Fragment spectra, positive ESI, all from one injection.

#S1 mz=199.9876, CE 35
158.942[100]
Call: Likely inorganic or metal-containing ion. Estimated probability 0.80. Retention 7.6 min.

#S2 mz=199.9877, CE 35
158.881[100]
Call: Likely inorganic or metal-containing ion. Estimated probability 0.65. Retention 8.6 min.

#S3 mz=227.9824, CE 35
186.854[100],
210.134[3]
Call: Likely inorganic or metal-containing ion. A better scan would help confirm this. Estimated probability 0.78. Retention 8.9 min.

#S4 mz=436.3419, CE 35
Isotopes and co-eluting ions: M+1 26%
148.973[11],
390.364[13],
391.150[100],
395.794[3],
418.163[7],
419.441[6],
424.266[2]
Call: Best ion formula, uncertain: C26H46NO4+. Some main peaks are unassigned, so the spectrum may be mixed. Retention 8.9 min.

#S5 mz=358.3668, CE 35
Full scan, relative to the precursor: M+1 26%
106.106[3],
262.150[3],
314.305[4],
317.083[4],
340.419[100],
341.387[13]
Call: Best ion formula, uncertain: C22H48NO2+. A better scan would help confirm this. Some main peaks are unassigned, so the spectrum may be mixed. Retention 8.9 min.

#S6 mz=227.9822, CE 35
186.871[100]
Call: Likely inorganic or metal-containing ion. A better scan would help confirm this. Estimated probability 0.78. Retention 7.8 min.

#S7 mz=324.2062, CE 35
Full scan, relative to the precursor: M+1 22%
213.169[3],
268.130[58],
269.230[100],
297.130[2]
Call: Best ion formula, uncertain: C20H26N3O+. A better scan would help confirm this. Some main peaks are unassigned, so the spectrum may be mixed. Retention 8.8 min.

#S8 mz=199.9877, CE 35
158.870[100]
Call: Likely inorganic or metal-containing ion. Estimated probability 0.65. Retention 7.7 min.

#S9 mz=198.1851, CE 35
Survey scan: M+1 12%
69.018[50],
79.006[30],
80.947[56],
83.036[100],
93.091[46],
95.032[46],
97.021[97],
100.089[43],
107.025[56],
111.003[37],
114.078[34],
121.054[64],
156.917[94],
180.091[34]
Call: Best ion formula, uncertain: C12H24NO+. Some main peaks are unassigned, so the spectrum may be mixed. Retention 7.5 min.

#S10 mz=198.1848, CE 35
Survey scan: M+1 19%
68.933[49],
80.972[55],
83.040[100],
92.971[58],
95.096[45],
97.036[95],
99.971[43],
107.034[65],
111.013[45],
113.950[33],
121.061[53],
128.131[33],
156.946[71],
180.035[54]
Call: Best ion formula, uncertain: C12H24NO+. Some main peaks are unassigned, so the spectrum may be mixed. Retention 8.5 min.

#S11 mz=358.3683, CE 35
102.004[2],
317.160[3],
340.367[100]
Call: Best ion formula, uncertain: C22H48NO2+. Some main peaks are unassigned, so the spectrum may be mixed. Retention 7.9 min.

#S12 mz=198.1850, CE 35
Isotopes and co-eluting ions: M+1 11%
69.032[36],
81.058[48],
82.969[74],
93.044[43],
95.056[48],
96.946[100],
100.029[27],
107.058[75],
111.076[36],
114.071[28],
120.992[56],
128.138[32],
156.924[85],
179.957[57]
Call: Best ion formula, uncertain: C12H24NO+. Some main peaks are unassigned, so the spectrum may be mixed. Retention 8.4 min.

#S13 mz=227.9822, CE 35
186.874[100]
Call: Likely inorganic or metal-containing ion. Estimated probability 0.65. Retention 7.9 min.

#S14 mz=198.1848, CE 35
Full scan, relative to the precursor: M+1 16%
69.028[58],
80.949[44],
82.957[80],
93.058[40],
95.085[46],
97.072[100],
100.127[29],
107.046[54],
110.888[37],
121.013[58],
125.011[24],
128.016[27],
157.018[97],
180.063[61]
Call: Best ion formula, uncertain: C12H24NO+. A better scan would help confirm this. Some main peaks are unassigned, so the spectrum may be mixed. Retention 7.5 min.

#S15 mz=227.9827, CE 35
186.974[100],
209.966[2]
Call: Likely inorganic or metal-containing ion. A better scan would help confirm this. Estimated probability 0.78. Retention 8.3 min.

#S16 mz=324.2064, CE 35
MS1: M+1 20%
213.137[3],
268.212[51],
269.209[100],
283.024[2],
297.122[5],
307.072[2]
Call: Best ion formula, uncertain: C20H26N3O+. A better scan would help confirm this. Some main peaks are unassigned, so the spectrum may be mixed. Retention 7.8 min.

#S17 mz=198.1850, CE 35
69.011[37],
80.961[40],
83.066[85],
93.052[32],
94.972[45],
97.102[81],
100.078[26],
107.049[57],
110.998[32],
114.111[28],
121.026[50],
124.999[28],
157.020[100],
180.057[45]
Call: Best ion formula, uncertain: C12H24NO+. Some main peaks are unassigned, so the spectrum may be mixed. Retention 8.1 min.

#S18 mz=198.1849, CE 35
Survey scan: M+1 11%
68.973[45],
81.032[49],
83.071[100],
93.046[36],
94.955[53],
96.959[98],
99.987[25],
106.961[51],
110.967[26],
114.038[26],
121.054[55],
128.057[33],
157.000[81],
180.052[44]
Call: Best ion formula, uncertain: C12H24NO+. A better scan would help confirm this. Some main peaks are unassigned, so the spectrum may be mixed. Retention 7.9 min.

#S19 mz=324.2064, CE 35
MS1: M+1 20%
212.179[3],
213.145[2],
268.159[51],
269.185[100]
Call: Best ion formula, uncertain: C20H26N3O+. A better scan would help confirm this. Some main peaks are unassigned, so the spectrum may be mixed. Retention 8.9 min.

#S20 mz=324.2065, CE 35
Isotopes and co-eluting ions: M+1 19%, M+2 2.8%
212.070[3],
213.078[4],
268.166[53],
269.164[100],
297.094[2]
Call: Best ion formula, uncertain: C20H26N3O+. Estimated probability 0.66. Retention 8.4 min.
Peak formulas, by exact mass: 269.164: C17H21N2O+

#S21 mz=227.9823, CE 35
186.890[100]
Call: Likely inorganic or metal-containing ion. A better scan would help confirm this. Estimated probability 0.78. Retention 8.8 min.

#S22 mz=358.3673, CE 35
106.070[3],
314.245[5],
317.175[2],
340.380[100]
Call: Best ion formula, uncertain: C22H48NO2+. Some main peaks are unassigned, so the spectrum may be mixed. Retention 8.3 min.

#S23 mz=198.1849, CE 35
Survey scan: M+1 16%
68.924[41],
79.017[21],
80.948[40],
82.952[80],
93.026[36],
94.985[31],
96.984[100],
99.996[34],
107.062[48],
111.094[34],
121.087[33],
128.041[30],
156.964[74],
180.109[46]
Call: Best ion formula, uncertain: C12H24NO+. A better scan would help confirm this. Some main peaks are unassigned, so the spectrum may be mixed. Retention 8.5 min.

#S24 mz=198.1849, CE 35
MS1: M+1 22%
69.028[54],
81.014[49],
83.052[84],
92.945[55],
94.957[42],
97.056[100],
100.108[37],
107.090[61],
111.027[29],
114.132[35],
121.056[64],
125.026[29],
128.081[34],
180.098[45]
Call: Best ion formula, uncertain: C12H24NO+. Some main peaks are unassigned, so the spectrum may be mixed. Retention 8.9 min.

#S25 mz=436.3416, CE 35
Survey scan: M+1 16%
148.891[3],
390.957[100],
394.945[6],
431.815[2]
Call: Best ion formula, uncertain: C26H46NO4+. Some main peaks are unassigned, so the spectrum may be mixed. Retention 8.4 min.

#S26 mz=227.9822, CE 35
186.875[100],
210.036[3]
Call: Likely inorganic or metal-containing ion. A better scan would help confirm this. Estimated probability 0.78. Retention 8.3 min.

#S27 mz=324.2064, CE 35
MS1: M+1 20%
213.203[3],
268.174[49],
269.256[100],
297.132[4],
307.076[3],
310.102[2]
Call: Best ion formula, uncertain: C20H26N3O+. A better scan would help confirm this. Some main peaks are unassigned, so the spectrum may be mixed. Retention 7.9 min.

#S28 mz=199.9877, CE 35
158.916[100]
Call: Likely inorganic or metal-containing ion. A better scan would help confirm this. Estimated probability 0.78. Retention 8.2 min.

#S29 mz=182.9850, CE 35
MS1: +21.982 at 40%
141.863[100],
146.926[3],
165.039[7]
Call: Likely inorganic or metal-containing ion. Estimated probability 0.65. Retention 8.1 min.

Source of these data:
Listed for the study as a whole: Petroselinum crispum, blank sample
Mass spectrometer: LTQ-FT (Thermo Fisher Scientific)
This injection: cultivar: Paramount; treatment: cultivation shelf grown, 15N labeled; organism: Petroselinum crispum; tissue: shoot
Data set: LC-MS analysis of parsley
